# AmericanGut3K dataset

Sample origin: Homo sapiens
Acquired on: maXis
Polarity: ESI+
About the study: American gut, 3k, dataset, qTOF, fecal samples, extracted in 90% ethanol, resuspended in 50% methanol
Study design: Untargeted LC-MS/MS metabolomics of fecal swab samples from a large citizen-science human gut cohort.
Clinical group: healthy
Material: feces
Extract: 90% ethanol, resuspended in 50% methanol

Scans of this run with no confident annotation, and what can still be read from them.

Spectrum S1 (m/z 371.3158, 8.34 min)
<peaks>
101.0603 [23] "C5H9O2+"
121.1032 [6]
123.1158 [7] "C9H15+"
127.0743 [7] "C7H11O2+"
129.0548 [100] "C6H9O3+"
147.0659 [83] "C6H11O4+"
212.1173 [7]
241.1810 [18]
284.9973 [9]
294.7241 [8]
354.3535 [9]
355.0689 [9]
357.0822 [7]
369.3255 [26]
</peaks>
The ion is C22H43O4+. A better scan would help confirm this.

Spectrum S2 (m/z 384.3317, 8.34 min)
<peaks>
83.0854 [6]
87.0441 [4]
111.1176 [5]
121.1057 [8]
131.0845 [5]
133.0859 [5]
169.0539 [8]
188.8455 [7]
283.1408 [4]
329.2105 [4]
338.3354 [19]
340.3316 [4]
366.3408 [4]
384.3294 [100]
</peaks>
Small ions: 131.0845 C10H11+, 111.1176 C8H15+, 87.0441 C4H7O2+, 83.0854 C6H11+.

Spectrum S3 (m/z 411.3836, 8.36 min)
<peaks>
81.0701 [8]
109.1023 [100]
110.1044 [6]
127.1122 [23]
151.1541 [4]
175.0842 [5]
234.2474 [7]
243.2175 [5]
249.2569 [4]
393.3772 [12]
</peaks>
The ion is C26H51O3+. A better scan would help confirm this.

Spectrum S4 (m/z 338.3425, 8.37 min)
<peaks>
83.0863 [6] "C6H11+"
95.0866 [3]
97.1018 [6] "C7H13+"
111.1177 [4]
114.0911 [3] "C6H12NO+"
121.1010 [2] "C9H13+"
125.1324 [3] "C9H17+"
128.1076 [3] "C7H14NO+"
135.1180 [4]
149.1355 [2]
303.3054 [9] "C22H39+ (H2O + NH3 lost)"
321.3161 [17] "C22H41O+ (NH3 lost)"
322.3158 [3]
338.3426 [100] "C22H44NO+ (precursor)"
</peaks>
Tentatively the lipid FA 22:1 amide (C22H43NO, [M+H]+).

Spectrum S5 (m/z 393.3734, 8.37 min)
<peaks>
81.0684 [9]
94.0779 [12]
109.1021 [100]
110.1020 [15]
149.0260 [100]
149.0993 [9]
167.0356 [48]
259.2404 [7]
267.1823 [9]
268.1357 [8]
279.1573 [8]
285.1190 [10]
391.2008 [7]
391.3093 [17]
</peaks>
Best ion formula, uncertain: C26H49O2+. A better scan would help confirm this.

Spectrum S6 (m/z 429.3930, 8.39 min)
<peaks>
95.0851 [5] "C7H11+"
109.1017 [100] "C8H13+"
110.1042 [13]
127.1136 [33]
267.2729 [14]
393.3731 [13] "C26H49O2+ (2 H2O lost)"
394.3776 [10]
411.3841 [8] "C26H51O3+ (H2O lost)"
427.3040 [11]
</peaks>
The ion is C26H53O4+. A better scan would help confirm this.

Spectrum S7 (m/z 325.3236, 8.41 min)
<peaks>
84.0816 [7] "C5H10N+"
87.0465 [8]
109.1033 [6]
110.1090 [6]
115.0804 [6]
117.0692 [9] "C9H9+"
121.0610 [8]
208.0709 [6]
248.2424 [5]
254.2156 [8]
284.2953 [100] "C18H38NO+ (C2H3N lost)"
285.3015 [18]
307.2209 [7]
323.2885 [5]
</peaks>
Best ion formula, uncertain: C20H41N2O+. A better scan would help confirm this.

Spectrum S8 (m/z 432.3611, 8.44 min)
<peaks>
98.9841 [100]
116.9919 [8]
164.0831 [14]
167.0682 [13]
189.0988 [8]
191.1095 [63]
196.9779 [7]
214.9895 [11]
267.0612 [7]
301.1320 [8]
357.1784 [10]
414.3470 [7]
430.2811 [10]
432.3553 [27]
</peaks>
No confident match or formula.

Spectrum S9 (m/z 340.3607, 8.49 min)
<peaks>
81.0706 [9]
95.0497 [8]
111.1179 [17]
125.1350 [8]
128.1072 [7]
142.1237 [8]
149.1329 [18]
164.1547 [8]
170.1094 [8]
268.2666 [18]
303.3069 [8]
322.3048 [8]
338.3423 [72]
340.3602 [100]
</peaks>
Small ions: 128.1072 C7H14NO+, 95.0497 C6H7O+, 81.0706 C6H9+.

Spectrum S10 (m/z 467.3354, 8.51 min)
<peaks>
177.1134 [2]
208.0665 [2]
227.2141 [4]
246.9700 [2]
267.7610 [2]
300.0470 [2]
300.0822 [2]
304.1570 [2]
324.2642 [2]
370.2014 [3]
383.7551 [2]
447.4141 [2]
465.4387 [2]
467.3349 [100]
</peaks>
Best ion formula, uncertain: C27H47O6+. A better scan would help confirm this.

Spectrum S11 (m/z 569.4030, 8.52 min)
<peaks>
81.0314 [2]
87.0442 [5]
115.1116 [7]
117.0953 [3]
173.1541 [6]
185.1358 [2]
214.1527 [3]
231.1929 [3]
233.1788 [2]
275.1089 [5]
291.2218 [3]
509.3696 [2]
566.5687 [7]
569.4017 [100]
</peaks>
Best ion formula, uncertain: C30H58NaO8+. A better scan would help confirm this.

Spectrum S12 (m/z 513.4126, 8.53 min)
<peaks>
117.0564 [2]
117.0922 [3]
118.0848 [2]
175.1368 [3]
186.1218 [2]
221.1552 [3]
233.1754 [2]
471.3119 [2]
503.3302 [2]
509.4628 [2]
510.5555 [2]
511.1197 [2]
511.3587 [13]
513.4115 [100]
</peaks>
Best ion formula, uncertain: C28H58NaO6+. This ion alone may not settle the call.

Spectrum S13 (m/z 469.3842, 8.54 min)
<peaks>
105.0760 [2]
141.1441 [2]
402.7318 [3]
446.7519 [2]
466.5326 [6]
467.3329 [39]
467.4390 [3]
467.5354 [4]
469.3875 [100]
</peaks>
Best ion formula, uncertain: C26H54NaO5+. This ion alone may not settle the call.

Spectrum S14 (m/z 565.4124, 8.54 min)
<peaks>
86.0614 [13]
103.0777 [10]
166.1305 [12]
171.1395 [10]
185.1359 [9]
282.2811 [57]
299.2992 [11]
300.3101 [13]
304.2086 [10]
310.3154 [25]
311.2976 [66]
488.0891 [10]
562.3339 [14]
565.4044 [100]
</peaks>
Unknown.

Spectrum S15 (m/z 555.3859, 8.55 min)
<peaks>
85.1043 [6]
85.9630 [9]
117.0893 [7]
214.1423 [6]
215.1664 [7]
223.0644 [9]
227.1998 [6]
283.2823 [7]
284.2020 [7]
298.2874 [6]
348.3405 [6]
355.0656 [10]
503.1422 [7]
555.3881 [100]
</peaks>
The ion is C29H56NaO8+. This ion alone may not settle the call.

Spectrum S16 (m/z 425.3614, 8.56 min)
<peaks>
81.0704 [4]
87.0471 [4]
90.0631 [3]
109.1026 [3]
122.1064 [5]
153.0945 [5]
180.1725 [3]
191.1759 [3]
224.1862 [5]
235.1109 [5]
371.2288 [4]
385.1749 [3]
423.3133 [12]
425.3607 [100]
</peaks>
Best ion formula, uncertain: C26H49O4+. A better scan would help confirm this.

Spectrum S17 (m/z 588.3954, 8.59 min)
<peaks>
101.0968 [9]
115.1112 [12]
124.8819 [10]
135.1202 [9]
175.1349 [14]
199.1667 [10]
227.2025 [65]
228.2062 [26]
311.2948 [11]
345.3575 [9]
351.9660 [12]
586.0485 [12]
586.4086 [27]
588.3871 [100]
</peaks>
Small ions: 101.0968 C6H13O+.

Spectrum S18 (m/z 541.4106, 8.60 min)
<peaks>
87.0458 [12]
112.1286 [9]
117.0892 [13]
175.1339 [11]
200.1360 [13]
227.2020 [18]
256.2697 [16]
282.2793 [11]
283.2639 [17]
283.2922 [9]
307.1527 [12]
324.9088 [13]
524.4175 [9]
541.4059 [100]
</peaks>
Unknown.

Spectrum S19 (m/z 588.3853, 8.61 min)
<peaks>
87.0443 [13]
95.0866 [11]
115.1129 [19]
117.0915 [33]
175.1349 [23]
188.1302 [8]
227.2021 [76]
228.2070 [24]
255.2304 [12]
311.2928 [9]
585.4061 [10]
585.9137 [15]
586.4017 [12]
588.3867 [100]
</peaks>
Small ions: 117.0915 C6H13O2+, 87.0443 C4H7O2+.

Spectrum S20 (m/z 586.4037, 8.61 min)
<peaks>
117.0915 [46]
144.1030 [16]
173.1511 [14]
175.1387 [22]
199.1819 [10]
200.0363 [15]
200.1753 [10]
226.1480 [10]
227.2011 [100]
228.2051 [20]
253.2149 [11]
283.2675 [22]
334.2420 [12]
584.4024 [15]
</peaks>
Small ions: 117.0915 C6H13O2+.

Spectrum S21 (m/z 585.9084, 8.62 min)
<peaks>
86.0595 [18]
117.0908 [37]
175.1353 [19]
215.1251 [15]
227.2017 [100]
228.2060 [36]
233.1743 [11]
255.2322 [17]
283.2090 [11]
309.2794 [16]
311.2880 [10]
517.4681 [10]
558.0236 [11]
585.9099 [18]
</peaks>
Small ions: 86.0595 C4H8NO+.

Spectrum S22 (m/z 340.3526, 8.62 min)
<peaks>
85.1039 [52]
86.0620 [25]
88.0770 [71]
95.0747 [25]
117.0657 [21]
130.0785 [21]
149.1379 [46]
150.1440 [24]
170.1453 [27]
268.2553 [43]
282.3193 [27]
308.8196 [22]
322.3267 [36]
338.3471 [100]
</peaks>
Not annotated.

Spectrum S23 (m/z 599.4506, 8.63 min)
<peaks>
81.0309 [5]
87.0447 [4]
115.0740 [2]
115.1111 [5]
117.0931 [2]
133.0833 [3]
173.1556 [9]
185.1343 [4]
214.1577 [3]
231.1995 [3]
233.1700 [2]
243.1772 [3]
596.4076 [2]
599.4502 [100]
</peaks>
Best ion formula, uncertain: C32H64NaO8+. A better scan would help confirm this.

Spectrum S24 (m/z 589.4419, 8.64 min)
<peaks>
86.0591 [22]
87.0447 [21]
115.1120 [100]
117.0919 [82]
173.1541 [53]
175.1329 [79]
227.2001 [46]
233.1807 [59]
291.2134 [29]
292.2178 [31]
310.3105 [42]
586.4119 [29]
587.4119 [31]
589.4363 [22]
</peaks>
Best ion formula, uncertain: C36H61O6+. A better scan would help confirm this.

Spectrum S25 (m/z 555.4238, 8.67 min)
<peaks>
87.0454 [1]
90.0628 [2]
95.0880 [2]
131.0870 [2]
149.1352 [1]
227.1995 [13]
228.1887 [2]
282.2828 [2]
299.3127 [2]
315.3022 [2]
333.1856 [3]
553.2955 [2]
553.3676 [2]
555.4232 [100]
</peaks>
The ion is C30H60NaO7+. A better scan would help confirm this.

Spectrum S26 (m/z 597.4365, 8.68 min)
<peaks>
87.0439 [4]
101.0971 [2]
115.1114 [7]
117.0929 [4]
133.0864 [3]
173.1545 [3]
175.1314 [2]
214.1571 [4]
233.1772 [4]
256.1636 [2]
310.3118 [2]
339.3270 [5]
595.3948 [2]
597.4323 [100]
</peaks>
Small ions: 87.0439 C4H7O2+.

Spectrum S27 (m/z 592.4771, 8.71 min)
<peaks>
117.0911 [22] "C6H13O2+"
171.1373 [12] "C10H19O2+"
173.1558 [10]
183.1712 [4]
199.1702 [100]
200.1763 [15]
227.2014 [98] "C14H27O2+"
228.2049 [13]
233.1737 [13] "C12H25O4+"
255.2322 [5] "C16H31O2+"
310.3133 [9]
311.2844 [5]
334.2425 [7]
592.4809 [33] "C32H66NO8+ (precursor)"
</peaks>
Best ion formula, uncertain: C32H66NO8+. This ion alone may not settle the call.

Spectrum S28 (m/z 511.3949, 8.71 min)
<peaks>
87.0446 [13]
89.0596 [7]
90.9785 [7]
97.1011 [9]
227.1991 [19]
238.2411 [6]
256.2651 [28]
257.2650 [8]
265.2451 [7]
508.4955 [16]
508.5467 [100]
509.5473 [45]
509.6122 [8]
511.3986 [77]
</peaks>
Best ion formula, uncertain: C28H56NaO6+. A better scan would help confirm this. Much of the strong signal is not assigned to this ion.

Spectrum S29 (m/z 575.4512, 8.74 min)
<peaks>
117.0904 [12] "C6H13O2+"
154.1123 [6]
171.1383 [67] "C10H19O2+"
199.1683 [55] "C12H23O2+"
200.1729 [6]
204.1567 [6]
227.2005 [43] "C14H27O2+"
227.2820 [6]
228.1998 [12]
255.2329 [100] "C16H31O2+"
256.2373 [19]
311.2912 [9]
572.4186 [8]
573.3588 [13]
</peaks>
The ion is C32H63O8+. A better scan would help confirm this.
Structure candidates for C32H62O8 [M+H]+, most likely first: CCCCCCCCCCCC(=O)OCCOCCOCCOCCOCCOC(=O)CCCCCCCCC (0.10); something else (0.90)
